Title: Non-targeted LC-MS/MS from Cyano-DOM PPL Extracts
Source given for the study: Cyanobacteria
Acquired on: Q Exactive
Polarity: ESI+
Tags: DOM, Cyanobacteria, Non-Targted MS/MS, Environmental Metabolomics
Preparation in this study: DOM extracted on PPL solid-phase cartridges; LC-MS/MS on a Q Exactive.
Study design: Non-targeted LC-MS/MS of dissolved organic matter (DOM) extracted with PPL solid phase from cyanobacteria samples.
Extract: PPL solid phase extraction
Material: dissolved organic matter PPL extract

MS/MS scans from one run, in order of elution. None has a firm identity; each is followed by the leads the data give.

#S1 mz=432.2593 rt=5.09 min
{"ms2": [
  {"mass": 74.0965, "height": 100},
  {"mass": 95.0857, "height": 22, "assignment": "C7H11+"},
  {"mass": 97.0651, "height": 62, "assignment": "C6H9O+"},
  {"mass": 99.0444, "height": 39, "assignment": "C5H7O2+"},
  {"mass": 101.0601, "height": 28, "assignment": "C5H9O2+"},
  {"mass": 109.0650, "height": 38, "assignment": "C7H9O+"},
  {"mass": 111.0443, "height": 24, "assignment": "C6H7O2+"},
  {"mass": 111.0808, "height": 37, "assignment": "C7H11O+"},
  {"mass": 113.0599, "height": 41, "assignment": "C6H9O2+"},
  {"mass": 115.0755, "height": 25, "assignment": "C6H11O2+"},
  {"mass": 123.0806, "height": 62, "assignment": "C8H11O+"},
  {"mass": 130.1590, "height": 34},
  {"mass": 153.0909, "height": 24, "assignment": "C9H13O2+"},
  {"mass": 169.0859, "height": 49, "assignment": "C9H13O3+"}
]}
Ion formula probably C21H38NO8+.

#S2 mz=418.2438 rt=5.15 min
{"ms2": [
  {"mass": 74.0964, "height": 44},
  {"mass": 95.0857, "height": 41, "assignment": "C7H11+"},
  {"mass": 97.0651, "height": 100, "assignment": "C6H9O+"},
  {"mass": 99.0443, "height": 47, "assignment": "C5H7O2+"},
  {"mass": 101.0601, "height": 35, "assignment": "C5H9O2+"},
  {"mass": 109.0650, "height": 22, "assignment": "C7H9O+"},
  {"mass": 109.1014, "height": 22, "assignment": "C8H13+"},
  {"mass": 111.0807, "height": 24, "assignment": "C7H11O+"},
  {"mass": 113.0599, "height": 29, "assignment": "C6H9O2+"},
  {"mass": 115.0755, "height": 18, "assignment": "C6H11O2+"},
  {"mass": 123.0805, "height": 54, "assignment": "C8H11O+"},
  {"mass": 130.1590, "height": 28},
  {"mass": 137.0959, "height": 21, "assignment": "C9H13O+"},
  {"mass": 169.0858, "height": 23, "assignment": "C9H13O3+"}
]}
Ion formula probably C20H36NO8+.

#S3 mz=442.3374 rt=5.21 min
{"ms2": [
  {"mass": 57.0337, "height": 6, "assignment": "C3H5O+"},
  {"mass": 59.0493, "height": 100, "assignment": "C3H7O+"},
  {"mass": 74.0964, "height": 5},
  {"mass": 115.0755, "height": 3},
  {"mass": 117.0911, "height": 45, "assignment": "C6H13O2+"},
  {"mass": 130.1590, "height": 7},
  {"mass": 175.1327, "height": 16, "assignment": "C9H19O3+"},
  {"mass": 233.1747, "height": 6, "assignment": "C12H25O4+"},
  {"mass": 425.3104, "height": 8, "assignment": "C21H45O8+ (NH3 lost)"}
]}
Likely PPG (7), CC(O)COC(C)COC(C)COC(C)COC(C)COC(C)COC(C)CO (C21H44O8, [M+NH4]+).
Chance of each structure for C21H44O8 [M+NH4]+: PPG (7), CC(O)COC(C)COC(C)COC(C)COC(C)COC(C)COC(C)CO (0.86); CC(O)COCC(C)OCC(C)OCC(C)OCC(C)OCC(C)OCC(C)O (0.03); something else (0.11)

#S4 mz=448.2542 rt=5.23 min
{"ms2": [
  {"mass": 74.0964, "height": 54, "assignment": "C4H12N+"},
  {"mass": 95.0858, "height": 26, "assignment": "C7H11+"},
  {"mass": 97.0650, "height": 100, "assignment": "C6H9O+"},
  {"mass": 99.0443, "height": 82, "assignment": "C5H7O2+"},
  {"mass": 101.0600, "height": 39, "assignment": "C5H9O2+"},
  {"mass": 109.0650, "height": 40, "assignment": "C7H9O+"},
  {"mass": 111.0806, "height": 31, "assignment": "C7H11O+"},
  {"mass": 113.0598, "height": 55, "assignment": "C6H9O2+"},
  {"mass": 115.0755, "height": 40, "assignment": "C6H11O2+"},
  {"mass": 123.0805, "height": 60, "assignment": "C8H11O+"},
  {"mass": 127.0753, "height": 30, "assignment": "C7H11O2+"},
  {"mass": 157.0858, "height": 24, "assignment": "C8H13O3+"},
  {"mass": 169.0857, "height": 26, "assignment": "C9H13O3+"},
  {"mass": 227.1277, "height": 28, "assignment": "C12H19O4+"}
]}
Ion formula probably C21H38NO9+. Another ion of the same compound would help confirm this.

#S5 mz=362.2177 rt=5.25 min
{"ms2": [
  {"mass": 95.0857, "height": 22, "assignment": "C7H11+"},
  {"mass": 97.0650, "height": 87, "assignment": "C6H9O+"},
  {"mass": 99.0443, "height": 100, "assignment": "C5H7O2+"},
  {"mass": 99.0807, "height": 31, "assignment": "C6H11O+"},
  {"mass": 101.0600, "height": 54, "assignment": "C5H9O2+"},
  {"mass": 107.0858, "height": 20, "assignment": "C8H11+"},
  {"mass": 109.0651, "height": 35, "assignment": "C7H9O+"},
  {"mass": 113.0599, "height": 55, "assignment": "C6H9O2+"},
  {"mass": 115.0756, "height": 21, "assignment": "C6H11O2+"},
  {"mass": 123.0805, "height": 40, "assignment": "C8H11O+"},
  {"mass": 125.0961, "height": 26, "assignment": "C8H13O+"},
  {"mass": 127.0753, "height": 51, "assignment": "C7H11O2+"},
  {"mass": 157.0859, "height": 37, "assignment": "C8H13O3+"},
  {"mass": 167.1066, "height": 39, "assignment": "C10H15O2+"}
]}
Ion C17H32NO7+, likely [M+NH4]+ of C17H28O7; structure open.

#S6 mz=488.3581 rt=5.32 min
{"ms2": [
  {"mass": 57.0702, "height": 51, "assignment": "C4H9+"},
  {"mass": 74.0965, "height": 83},
  {"mass": 89.0599, "height": 97},
  {"mass": 97.0652, "height": 35, "assignment": "C6H9O+"},
  {"mass": 113.0599, "height": 23, "assignment": "C6H9O2+"},
  {"mass": 121.0650, "height": 47, "assignment": "C8H9O+"},
  {"mass": 123.0806, "height": 34, "assignment": "C8H11O+"},
  {"mass": 130.1591, "height": 100},
  {"mass": 133.0859, "height": 55},
  {"mass": 165.0911, "height": 44, "assignment": "C10H13O2+"},
  {"mass": 169.0860, "height": 26, "assignment": "C9H13O3+"},
  {"mass": 277.2164, "height": 29},
  {"mass": 359.2066, "height": 57, "assignment": "C18H31O7+"},
  {"mass": 471.3311, "height": 48, "assignment": "C26H47O7+ (NH3 lost)"}
]}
Ion formula probably C26H50NO7+.

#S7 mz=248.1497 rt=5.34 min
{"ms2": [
  {"mass": 55.0545, "height": 11, "assignment": "C4H7+"},
  {"mass": 57.0337, "height": 52, "assignment": "C3H5O+"},
  {"mass": 59.0494, "height": 73, "assignment": "C3H7O+"},
  {"mass": 61.0286, "height": 12, "assignment": "C2H5O2+"},
  {"mass": 71.0492, "height": 52, "assignment": "C4H7O+"},
  {"mass": 85.0651, "height": 14, "assignment": "C5H9O+"},
  {"mass": 97.0651, "height": 39, "assignment": "C6H9O+"},
  {"mass": 99.0444, "height": 34, "assignment": "C5H7O2+"},
  {"mass": 101.0601, "height": 100, "assignment": "C5H9O2+"},
  {"mass": 113.0600, "height": 27, "assignment": "C6H9O2+"},
  {"mass": 121.1014, "height": 14, "assignment": "C9H13+"},
  {"mass": 123.0806, "height": 39, "assignment": "C8H11O+"},
  {"mass": 131.0704, "height": 32, "assignment": "C6H11O3+"},
  {"mass": 207.1379, "height": 42}
]}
Ion C11H22NO5+, likely [M+NH4]+ of C11H18O5; structure open.

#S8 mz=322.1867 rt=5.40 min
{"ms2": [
  {"mass": 55.0545, "height": 44, "assignment": "C4H7+"},
  {"mass": 57.0337, "height": 99, "assignment": "C3H5O+"},
  {"mass": 69.0335, "height": 47, "assignment": "C4H5O+"},
  {"mass": 71.0491, "height": 37, "assignment": "C4H7O+"},
  {"mass": 74.0965, "height": 46},
  {"mass": 83.0492, "height": 49, "assignment": "C5H7O+"},
  {"mass": 85.0650, "height": 43, "assignment": "C5H9O+"},
  {"mass": 95.0857, "height": 46, "assignment": "C7H11+"},
  {"mass": 97.0651, "height": 34, "assignment": "C6H9O+"},
  {"mass": 99.0443, "height": 99, "assignment": "C5H7O2+"},
  {"mass": 101.0601, "height": 27, "assignment": "C5H9O2+"},
  {"mass": 111.0807, "height": 99, "assignment": "C7H11O+"},
  {"mass": 113.0599, "height": 66, "assignment": "C6H9O2+"},
  {"mass": 199.1690, "height": 100, "assignment": "C12H23O2+"}
]}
Ion formula probably C14H28NO7+.

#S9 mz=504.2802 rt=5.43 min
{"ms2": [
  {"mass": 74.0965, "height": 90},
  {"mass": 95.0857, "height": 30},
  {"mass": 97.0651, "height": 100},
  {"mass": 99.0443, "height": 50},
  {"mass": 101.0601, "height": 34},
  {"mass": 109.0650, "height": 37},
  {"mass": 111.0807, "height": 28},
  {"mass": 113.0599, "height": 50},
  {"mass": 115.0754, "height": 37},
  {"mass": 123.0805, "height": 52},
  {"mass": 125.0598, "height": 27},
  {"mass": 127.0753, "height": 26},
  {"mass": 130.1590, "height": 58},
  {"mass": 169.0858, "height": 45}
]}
By mass alone: 130.1590 C8H20N+, 101.0601 C5H9O2+, 95.0857 C7H11+, 74.0965 C4H12N+. Ranked ion formulas (unconfirmed): C24H42NO10+, score 0.45. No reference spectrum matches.

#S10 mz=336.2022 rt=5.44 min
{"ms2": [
  {"mass": 55.0545, "height": 43, "assignment": "C4H7+"},
  {"mass": 57.0337, "height": 38, "assignment": "C3H5O+"},
  {"mass": 59.0493, "height": 49, "assignment": "C3H7O+"},
  {"mass": 71.0492, "height": 28, "assignment": "C4H7O+"},
  {"mass": 85.0649, "height": 60, "assignment": "C5H9O+"},
  {"mass": 95.0858, "height": 48, "assignment": "C7H11+"},
  {"mass": 97.0651, "height": 100, "assignment": "C6H9O+"},
  {"mass": 99.0443, "height": 32, "assignment": "C5H7O2+"},
  {"mass": 101.0601, "height": 76, "assignment": "C5H9O2+"},
  {"mass": 111.0806, "height": 18, "assignment": "C7H11O+"},
  {"mass": 115.0756, "height": 34, "assignment": "C6H11O2+"},
  {"mass": 123.0805, "height": 26, "assignment": "C8H11O+"},
  {"mass": 131.0703, "height": 73, "assignment": "C6H11O3+"},
  {"mass": 336.2017, "height": 28, "assignment": "C15H30NO7+ precursor"}
]}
Ion C15H30NO7+, likely [M+NH4]+ of C15H26O7; structure open.

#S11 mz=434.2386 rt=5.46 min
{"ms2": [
  {"mass": 74.0965, "height": 62},
  {"mass": 95.0858, "height": 16, "assignment": "C7H11+"},
  {"mass": 97.0651, "height": 100, "assignment": "C6H9O+"},
  {"mass": 99.0444, "height": 87, "assignment": "C5H7O2+"},
  {"mass": 101.0601, "height": 35, "assignment": "C5H9O2+"},
  {"mass": 109.0651, "height": 30, "assignment": "C7H9O+"},
  {"mass": 111.0807, "height": 24, "assignment": "C7H11O+"},
  {"mass": 113.0600, "height": 43, "assignment": "C6H9O2+"},
  {"mass": 115.0756, "height": 42, "assignment": "C6H11O2+"},
  {"mass": 123.0806, "height": 42, "assignment": "C8H11O+"},
  {"mass": 130.1590, "height": 84},
  {"mass": 131.0703, "height": 20, "assignment": "C6H11O3+"},
  {"mass": 157.0860, "height": 25, "assignment": "C8H13O3+"},
  {"mass": 169.0859, "height": 34, "assignment": "C9H13O3+"}
]}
Ion formula probably C20H36NO9+.

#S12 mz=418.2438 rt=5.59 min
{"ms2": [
  {"mass": 74.0965, "height": 42},
  {"mass": 95.0858, "height": 21, "assignment": "C7H11+"},
  {"mass": 97.0651, "height": 100, "assignment": "C6H9O+"},
  {"mass": 99.0443, "height": 62, "assignment": "C5H7O2+"},
  {"mass": 101.0600, "height": 29, "assignment": "C5H9O2+"},
  {"mass": 109.0650, "height": 25, "assignment": "C7H9O+"},
  {"mass": 113.0599, "height": 23, "assignment": "C6H9O2+"},
  {"mass": 115.0755, "height": 47, "assignment": "C6H11O2+"},
  {"mass": 121.1013, "height": 20, "assignment": "C9H13+"},
  {"mass": 123.0806, "height": 39, "assignment": "C8H11O+"},
  {"mass": 125.0598, "height": 18, "assignment": "C7H9O2+"},
  {"mass": 137.0960, "height": 22, "assignment": "C9H13O+"},
  {"mass": 157.0859, "height": 26, "assignment": "C8H13O3+"},
  {"mass": 169.0858, "height": 21, "assignment": "C9H13O3+"}
]}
Ion formula probably C20H36NO8+.

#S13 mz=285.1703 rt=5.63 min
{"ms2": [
  {"mass": 59.0493, "height": 28, "assignment": "C3H7O+"},
  {"mass": 69.0699, "height": 22, "assignment": "C5H9+"},
  {"mass": 81.0699, "height": 20, "assignment": "C6H9+"},
  {"mass": 97.0651, "height": 37, "assignment": "C6H9O+"},
  {"mass": 99.0443, "height": 48, "assignment": "C5H7O2+"},
  {"mass": 99.0807, "height": 32, "assignment": "C6H11O+"},
  {"mass": 101.0601, "height": 100, "assignment": "C5H9O2+"},
  {"mass": 107.0858, "height": 42, "assignment": "C8H11+"},
  {"mass": 109.0651, "height": 31, "assignment": "C7H9O+"},
  {"mass": 113.0600, "height": 22, "assignment": "C6H9O2+"},
  {"mass": 123.0806, "height": 37, "assignment": "C8H11O+"},
  {"mass": 125.0961, "height": 44, "assignment": "C8H13O+"},
  {"mass": 127.0754, "height": 58, "assignment": "C7H11O2+"},
  {"mass": 167.1066, "height": 49, "assignment": "C10H15O2+"}
]}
Ion C15H25O5+, likely [M+H]+ of C15H24O5; structure open.

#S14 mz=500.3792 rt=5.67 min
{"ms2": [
  {"mass": 57.0337, "height": 7, "assignment": "C3H5O+"},
  {"mass": 59.0493, "height": 100, "assignment": "C3H7O+"},
  {"mass": 74.0965, "height": 9},
  {"mass": 115.0756, "height": 4, "assignment": "C6H11O2+"},
  {"mass": 117.0912, "height": 45, "assignment": "C6H13O2+"},
  {"mass": 130.1590, "height": 12},
  {"mass": 175.1327, "height": 19, "assignment": "C9H19O3+"},
  {"mass": 233.1749, "height": 6, "assignment": "C12H25O4+"},
  {"mass": 483.3518, "height": 4, "assignment": "C24H51O9+ (NH3 lost)"}
]}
Likely PPG (8), CC(O)COC(C)COC(C)COC(C)COC(C)COC(C)COC(C)COC(C)CO (C24H50O9, [M+NH4]+).
Chance of each structure for C24H50O9 [M+NH4]+: PPG (8), CC(O)COC(C)COC(C)COC(C)COC(C)COC(C)COC(C)COC(C)CO (0.72); CC(O)COC(C)COC(C)COC(C)COCC(C)OCC(C)OCC(C)OCC(C)O (0.06); something else (0.22)

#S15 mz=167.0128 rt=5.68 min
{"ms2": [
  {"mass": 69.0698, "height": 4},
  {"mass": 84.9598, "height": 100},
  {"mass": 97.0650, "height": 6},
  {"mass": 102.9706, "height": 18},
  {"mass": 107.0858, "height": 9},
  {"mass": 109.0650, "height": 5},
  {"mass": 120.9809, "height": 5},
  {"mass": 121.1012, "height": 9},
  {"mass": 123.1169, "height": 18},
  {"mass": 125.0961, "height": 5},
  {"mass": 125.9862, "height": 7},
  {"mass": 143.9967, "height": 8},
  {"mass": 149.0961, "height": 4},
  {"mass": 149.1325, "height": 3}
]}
Probably not a sample metabolite as such: calcium adduct ion, CaC5H7N2O2+.

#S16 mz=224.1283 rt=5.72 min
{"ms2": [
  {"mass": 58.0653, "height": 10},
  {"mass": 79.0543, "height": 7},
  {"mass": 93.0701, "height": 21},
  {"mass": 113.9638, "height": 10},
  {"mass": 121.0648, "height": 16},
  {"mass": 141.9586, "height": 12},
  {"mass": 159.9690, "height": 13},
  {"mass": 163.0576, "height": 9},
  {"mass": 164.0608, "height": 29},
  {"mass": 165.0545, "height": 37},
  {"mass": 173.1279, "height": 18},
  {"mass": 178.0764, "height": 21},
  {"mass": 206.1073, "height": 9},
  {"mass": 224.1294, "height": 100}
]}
Ion formula probably C12H18NO3+.

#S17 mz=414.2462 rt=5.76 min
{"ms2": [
  {"mass": 74.0965, "height": 54, "assignment": "C4H12N+"},
  {"mass": 97.0651, "height": 7, "assignment": "C6H9O+"},
  {"mass": 111.0443, "height": 8, "assignment": "C6H7O2+"},
  {"mass": 119.0493, "height": 14, "assignment": "C8H7O+"},
  {"mass": 123.0805, "height": 14, "assignment": "C8H11O+"},
  {"mass": 130.1590, "height": 9, "assignment": "C8H20N+"},
  {"mass": 163.0576, "height": 24},
  {"mass": 169.0860, "height": 9, "assignment": "C9H13O3+"},
  {"mass": 172.1245, "height": 9},
  {"mass": 177.0734, "height": 14},
  {"mass": 192.1381, "height": 87, "assignment": "C12H18NO+"},
  {"mass": 195.1014, "height": 14, "assignment": "C11H15O3+"},
  {"mass": 205.1046, "height": 11},
  {"mass": 223.1153, "height": 100}
]}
Ion formula probably C21H36NO7+. Another ion of the same compound would help confirm this.

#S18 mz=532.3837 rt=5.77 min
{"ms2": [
  {"mass": 57.0701, "height": 53, "assignment": "C4H9+"},
  {"mass": 74.0965, "height": 25},
  {"mass": 89.0599, "height": 100},
  {"mass": 97.0651, "height": 22, "assignment": "C6H9O+"},
  {"mass": 121.0650, "height": 38, "assignment": "C8H9O+"},
  {"mass": 123.0806, "height": 16, "assignment": "C8H11O+"},
  {"mass": 130.1590, "height": 19},
  {"mass": 133.0860, "height": 69},
  {"mass": 165.0911, "height": 30, "assignment": "C10H13O2+"},
  {"mass": 177.1125, "height": 20},
  {"mass": 233.1903, "height": 27, "assignment": "C16H25O+"},
  {"mass": 277.2164, "height": 35, "assignment": "C18H29O2+"},
  {"mass": 403.2326, "height": 33, "assignment": "C20H35O8+"},
  {"mass": 515.3571, "height": 41, "assignment": "C28H51O8+ (NH3 lost)"}
]}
Ion formula probably C28H54NO8+.

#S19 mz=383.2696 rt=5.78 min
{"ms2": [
  {"mass": 57.0702, "height": 10, "assignment": "C4H9+"},
  {"mass": 89.0599, "height": 11},
  {"mass": 97.0651, "height": 18, "assignment": "C6H9O+"},
  {"mass": 107.0859, "height": 10, "assignment": "C8H11+"},
  {"mass": 109.0650, "height": 10, "assignment": "C7H9O+"},
  {"mass": 113.0599, "height": 13, "assignment": "C6H9O2+"},
  {"mass": 119.0493, "height": 28, "assignment": "C8H7O+"},
  {"mass": 121.0650, "height": 13, "assignment": "C8H9O+"},
  {"mass": 121.1013, "height": 11, "assignment": "C9H13+"},
  {"mass": 123.0805, "height": 23, "assignment": "C8H11O+"},
  {"mass": 137.0961, "height": 13, "assignment": "C9H13O+"},
  {"mass": 165.0913, "height": 11, "assignment": "C10H13O2+"},
  {"mass": 192.1381, "height": 100, "assignment": "C12H18NO+"},
  {"mass": 271.1544, "height": 11}
]}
Ion formula probably C24H35N2O2+.

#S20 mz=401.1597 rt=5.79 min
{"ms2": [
  {"mass": 57.0701, "height": 6, "assignment": "C4H9+"},
  {"mass": 74.0964, "height": 16},
  {"mass": 89.0598, "height": 7, "assignment": "C4H9O2+"},
  {"mass": 97.0650, "height": 9, "assignment": "C6H9O+"},
  {"mass": 99.0444, "height": 7, "assignment": "C5H7O2+"},
  {"mass": 109.0649, "height": 5, "assignment": "C7H9O+"},
  {"mass": 111.0443, "height": 6, "assignment": "C6H7O2+"},
  {"mass": 113.0599, "height": 5, "assignment": "C6H9O2+"},
  {"mass": 119.0493, "height": 100, "assignment": "C8H7O+"},
  {"mass": 121.0649, "height": 7, "assignment": "C8H9O+"},
  {"mass": 123.0806, "height": 7, "assignment": "C8H11O+"},
  {"mass": 165.0915, "height": 5, "assignment": "C10H13O2+"},
  {"mass": 271.1544, "height": 6},
  {"mass": 272.1570, "height": 11, "assignment": "C21H20+•"}
]}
Ion C22H25O7+, likely [M+H]+ of C22H24O7; structure open.

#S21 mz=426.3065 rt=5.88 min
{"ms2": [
  {"mass": 59.0493, "height": 8, "assignment": "C3H7O+"},
  {"mass": 74.0965, "height": 11},
  {"mass": 101.0601, "height": 100, "assignment": "C5H9O2+"},
  {"mass": 117.0912, "height": 3},
  {"mass": 130.1590, "height": 22}
]}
Ion formula probably C20H44NO8+.

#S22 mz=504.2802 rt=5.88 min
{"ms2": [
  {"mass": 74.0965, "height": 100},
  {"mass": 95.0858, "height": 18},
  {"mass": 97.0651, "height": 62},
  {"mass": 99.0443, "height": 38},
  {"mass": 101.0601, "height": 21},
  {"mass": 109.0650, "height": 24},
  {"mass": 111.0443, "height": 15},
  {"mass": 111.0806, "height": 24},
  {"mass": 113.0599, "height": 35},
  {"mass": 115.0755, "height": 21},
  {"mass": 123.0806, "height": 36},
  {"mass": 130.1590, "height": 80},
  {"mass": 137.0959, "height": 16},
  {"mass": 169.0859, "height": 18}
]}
By mass alone: 130.1590 C8H20N+, 101.0601 C5H9O2+, 95.0858 C7H11+, 74.0965 C4H12N+. Ranked ion formulas (unconfirmed): C24H42NO10+, score 0.45. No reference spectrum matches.

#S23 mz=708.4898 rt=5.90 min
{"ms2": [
  {"mass": 57.0701, "height": 52, "assignment": "C4H9+"},
  {"mass": 87.0442, "height": 23, "assignment": "C4H7O2+"},
  {"mass": 89.0598, "height": 100, "assignment": "C4H9O2+"},
  {"mass": 97.0650, "height": 15, "assignment": "C6H9O+"},
  {"mass": 121.0649, "height": 19, "assignment": "C8H9O+"},
  {"mass": 123.0806, "height": 11, "assignment": "C8H11O+"},
  {"mass": 130.1589, "height": 11},
  {"mass": 133.0858, "height": 69, "assignment": "C6H13O3+"},
  {"mass": 165.0913, "height": 12, "assignment": "C10H13O2+"},
  {"mass": 177.1122, "height": 19, "assignment": "C8H17O4+"},
  {"mass": 233.1902, "height": 27, "assignment": "C16H25O+"},
  {"mass": 277.2163, "height": 33, "assignment": "C18H29O2+"},
  {"mass": 691.4619, "height": 13, "assignment": "C36H67O12+ (NH3 lost)"},
  {"mass": 708.4883, "height": 18, "assignment": "C36H70NO12+ precursor"}
]}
Tentatively Octoxynol-11, CC(C)(C)CC(C)(C)c1ccc(OCCOCCOCCOCCOCCOCCOCCOCCOCCOCCOCCO)cc1 (C36H66O12, [M+NH4]+).
Chance of each structure for C36H66O12 [M+NH4]+: Octoxynol-11, CC(C)(C)CC(C)(C)c1ccc(OCCOCCOCCOCCOCCOCCOCCOCCOCCOCCOCCO)cc1 (0.65); CCCCCCCCc1ccc(OCCOCCOCCOCCOCCOCCOCCOCCOCCOCCOCCO)cc1 (0.03); something else (0.32)

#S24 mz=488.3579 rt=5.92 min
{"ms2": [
  {"mass": 57.0701, "height": 57, "assignment": "C4H9+"},
  {"mass": 74.0965, "height": 100},
  {"mass": 89.0599, "height": 100},
  {"mass": 97.0651, "height": 25, "assignment": "C6H9O+"},
  {"mass": 121.0649, "height": 51, "assignment": "C8H9O+"},
  {"mass": 123.0806, "height": 30, "assignment": "C8H11O+"},
  {"mass": 130.1590, "height": 54},
  {"mass": 133.0859, "height": 64},
  {"mass": 165.0910, "height": 43, "assignment": "C10H13O2+"},
  {"mass": 177.1121, "height": 20},
  {"mass": 233.1900, "height": 28, "assignment": "C16H25O+"},
  {"mass": 277.2160, "height": 33},
  {"mass": 359.2064, "height": 70, "assignment": "C18H31O7+"},
  {"mass": 471.3310, "height": 54, "assignment": "C26H47O7+ (NH3 lost)"}
]}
Ion formula probably C26H50NO7+.

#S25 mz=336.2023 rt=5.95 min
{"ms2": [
  {"mass": 55.0545, "height": 61, "assignment": "C4H7+"},
  {"mass": 57.0338, "height": 88, "assignment": "C3H5O+"},
  {"mass": 71.0492, "height": 36, "assignment": "C4H7O+"},
  {"mass": 74.0965, "height": 96},
  {"mass": 85.0649, "height": 43, "assignment": "C5H9O+"},
  {"mass": 95.0858, "height": 39, "assignment": "C7H11+"},
  {"mass": 97.0651, "height": 100, "assignment": "C6H9O+"},
  {"mass": 99.0444, "height": 69, "assignment": "C5H7O2+"},
  {"mass": 101.0601, "height": 51, "assignment": "C5H9O2+"},
  {"mass": 109.0652, "height": 38, "assignment": "C7H9O+"},
  {"mass": 111.0808, "height": 72, "assignment": "C7H11O+"},
  {"mass": 113.0599, "height": 51, "assignment": "C6H9O2+"},
  {"mass": 115.0756, "height": 48, "assignment": "C6H11O2+"},
  {"mass": 123.0807, "height": 44, "assignment": "C8H11O+"}
]}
Ion formula probably C15H30NO7+.

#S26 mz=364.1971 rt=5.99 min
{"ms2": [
  {"mass": 55.0545, "height": 13, "assignment": "C4H7+"},
  {"mass": 57.0337, "height": 24, "assignment": "C3H5O+"},
  {"mass": 73.0648, "height": 9, "assignment": "C4H9O+"},
  {"mass": 74.0965, "height": 14},
  {"mass": 85.0649, "height": 16, "assignment": "C5H9O+"},
  {"mass": 97.0651, "height": 33, "assignment": "C6H9O+"},
  {"mass": 99.0443, "height": 100, "assignment": "C5H7O2+"},
  {"mass": 101.0601, "height": 16, "assignment": "C5H9O2+"},
  {"mass": 111.0806, "height": 14, "assignment": "C7H11O+"},
  {"mass": 113.0600, "height": 16, "assignment": "C6H9O2+"},
  {"mass": 115.0756, "height": 16, "assignment": "C6H11O2+"},
  {"mass": 123.0806, "height": 9, "assignment": "C8H11O+"},
  {"mass": 141.0909, "height": 24, "assignment": "C8H13O2+"},
  {"mass": 157.0860, "height": 27, "assignment": "C8H13O3+"}
]}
Ion C16H30NO8+, likely [M+NH4]+ of C16H26O8; structure open.

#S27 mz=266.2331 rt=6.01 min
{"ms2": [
  {"mass": 57.0701, "height": 14, "assignment": "C4H9+"},
  {"mass": 59.0493, "height": 100, "assignment": "C3H7O+"},
  {"mass": 74.0966, "height": 3},
  {"mass": 115.1120, "height": 21, "assignment": "C7H15O+"},
  {"mass": 117.0912, "height": 6, "assignment": "C6H13O2+"},
  {"mass": 137.0596, "height": 15},
  {"mass": 173.1536, "height": 15, "assignment": "C10H21O2+ (C3H11NO2 lost)"},
  {"mass": 249.2061, "height": 11, "assignment": "C13H29O4+ (NH3 lost)"}
]}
[M+NH4]+ of C13H28O4; a weak lead is Tri(propylene glycol) butyl ether, CCCCOCC(C)OCC(C)OCC(C)O or something close to it.
Chance of each structure for C13H28O4 [M+NH4]+: Tri(propylene glycol) butyl ether, CCCCOCC(C)OCC(C)OCC(C)O (0.37); 3-[3-(3-butoxypropoxy)propoxy]propan-1-ol, CCCCOCCCOCCCOCCCO (0.14); something else (0.49)

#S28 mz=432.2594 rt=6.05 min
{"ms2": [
  {"mass": 59.0494, "height": 15, "assignment": "C3H7O+"},
  {"mass": 69.0699, "height": 17, "assignment": "C5H9+"},
  {"mass": 74.0965, "height": 69},
  {"mass": 95.0858, "height": 17, "assignment": "C7H11+"},
  {"mass": 97.0651, "height": 95, "assignment": "C6H9O+"},
  {"mass": 99.0444, "height": 49, "assignment": "C5H7O2+"},
  {"mass": 101.0601, "height": 39, "assignment": "C5H9O2+"},
  {"mass": 109.0650, "height": 26, "assignment": "C7H9O+"},
  {"mass": 111.0442, "height": 17, "assignment": "C6H7O2+"},
  {"mass": 111.0807, "height": 35, "assignment": "C7H11O+"},
  {"mass": 113.0599, "height": 100, "assignment": "C6H9O2+"},
  {"mass": 115.0755, "height": 36, "assignment": "C6H11O2+"},
  {"mass": 123.0805, "height": 39, "assignment": "C8H11O+"},
  {"mass": 130.1590, "height": 35}
]}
Ion formula probably C21H38NO8+.

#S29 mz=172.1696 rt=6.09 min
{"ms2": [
  {"mass": 57.0701, "height": 9, "assignment": "C4H9+"},
  {"mass": 59.9904, "height": 2},
  {"mass": 60.0446, "height": 4, "assignment": "C2H6NO+"},
  {"mass": 74.0965, "height": 2, "assignment": "C4H12N+ (C6H10O lost)"},
  {"mass": 109.1013, "height": 1, "assignment": "C8H13+ (C2H9NO lost)"},
  {"mass": 112.1123, "height": 2, "assignment": "C7H14N+ (C3H8O lost)"},
  {"mass": 116.0530, "height": 2},
  {"mass": 116.1072, "height": 13, "assignment": "C6H14NO+ (C4H8 lost)"},
  {"mass": 125.9611, "height": 1},
  {"mass": 130.1590, "height": 14, "assignment": "C8H20N+ (C2H2O lost)"},
  {"mass": 130.9664, "height": 2},
  {"mass": 131.1625, "height": 13},
  {"mass": 148.9770, "height": 5},
  {"mass": 172.1694, "height": 100, "assignment": "C10H22NO+ precursor"}
]}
Ion formula probably C10H22NO+.
Chance of each structure for C10H21NO [M+H]+: N,N-Dibutylacetamide, CCCCN(CCCC)C(C)=O (0.21); something else (0.79)
